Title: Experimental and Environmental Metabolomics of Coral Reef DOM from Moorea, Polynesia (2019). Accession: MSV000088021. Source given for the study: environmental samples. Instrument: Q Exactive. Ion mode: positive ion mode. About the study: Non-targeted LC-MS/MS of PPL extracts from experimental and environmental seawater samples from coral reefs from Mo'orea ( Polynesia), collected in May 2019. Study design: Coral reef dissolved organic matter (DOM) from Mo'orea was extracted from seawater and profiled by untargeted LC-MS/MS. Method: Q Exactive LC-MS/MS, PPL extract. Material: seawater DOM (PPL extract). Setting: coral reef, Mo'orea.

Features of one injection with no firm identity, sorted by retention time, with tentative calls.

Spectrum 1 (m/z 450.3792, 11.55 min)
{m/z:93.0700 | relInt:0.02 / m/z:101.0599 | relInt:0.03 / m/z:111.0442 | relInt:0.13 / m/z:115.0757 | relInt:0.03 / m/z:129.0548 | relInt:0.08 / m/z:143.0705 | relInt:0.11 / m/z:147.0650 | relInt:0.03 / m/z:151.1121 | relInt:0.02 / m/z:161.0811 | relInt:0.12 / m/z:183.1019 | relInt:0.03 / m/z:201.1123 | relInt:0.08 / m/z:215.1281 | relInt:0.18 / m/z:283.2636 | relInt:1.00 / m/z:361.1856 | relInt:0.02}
Likely formula C24H48O6 ([M+NH4]+, ion C24H52NO6+). Some main peaks are unassigned, so the spectrum may be mixed.

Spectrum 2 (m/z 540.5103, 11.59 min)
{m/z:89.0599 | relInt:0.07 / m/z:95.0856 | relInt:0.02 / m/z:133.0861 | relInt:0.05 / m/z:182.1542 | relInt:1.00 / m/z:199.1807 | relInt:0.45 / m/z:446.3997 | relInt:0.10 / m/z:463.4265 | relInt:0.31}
Tentative formulas, best first: C32H66N3O3+ (score 0.56, explains 84%). If right, neutral C32H65N3O3, [M+H]+. If C32H66N3O3+: peaks explained: 463.4265 C29H55N2O2+, 199.1807 C11H23N2O+, 182.1542 C11H20NO+.

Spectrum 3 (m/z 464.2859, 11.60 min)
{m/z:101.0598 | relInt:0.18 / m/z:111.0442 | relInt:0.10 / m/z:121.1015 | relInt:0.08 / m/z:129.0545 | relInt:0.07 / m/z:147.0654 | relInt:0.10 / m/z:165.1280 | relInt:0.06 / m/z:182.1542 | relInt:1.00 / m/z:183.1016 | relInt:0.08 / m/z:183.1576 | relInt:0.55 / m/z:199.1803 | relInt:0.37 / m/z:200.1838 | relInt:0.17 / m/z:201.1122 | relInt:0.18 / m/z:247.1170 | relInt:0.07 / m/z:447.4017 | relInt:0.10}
Ion formula probably C22H42NO9+. This scan alone may not settle the call. Confidence 0.81.
Assigned peaks: 101.0598: C5H9O2+ | 111.0442: C6H7O2+ | 121.1015: C9H13+ | 129.0545: C6H9O3+ | 147.0654: C6H11O4+ | 165.1280: C11H17O+ | 182.1542: C11H20NO+ | 183.1016: C10H15O3+ | 201.1122: C10H17O4+ | 247.1170: C11H19O6+
